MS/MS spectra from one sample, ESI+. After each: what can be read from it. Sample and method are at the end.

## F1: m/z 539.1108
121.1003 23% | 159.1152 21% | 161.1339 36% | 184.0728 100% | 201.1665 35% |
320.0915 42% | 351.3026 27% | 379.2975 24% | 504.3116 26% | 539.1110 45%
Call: No confident formula. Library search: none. Retention 2.8 min.

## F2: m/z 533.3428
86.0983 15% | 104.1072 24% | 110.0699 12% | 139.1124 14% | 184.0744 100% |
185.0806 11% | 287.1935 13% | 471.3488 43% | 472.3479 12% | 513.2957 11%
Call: Small ions: 139.1124 C9H15O+, 104.1072 C5H14NO+. No confident formula. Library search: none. Retention 2.9 min.

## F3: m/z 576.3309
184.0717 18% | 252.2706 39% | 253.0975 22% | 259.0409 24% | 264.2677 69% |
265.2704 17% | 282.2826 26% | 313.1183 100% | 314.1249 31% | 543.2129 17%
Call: No confident formula. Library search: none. Retention 3.0 min.

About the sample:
Sample origin: Mus musculus
Acquired on: impact
Genotype: ApoE knockout
Material: feces
Project: ApoE-Knockout Mice Hypoxia Antibiotics
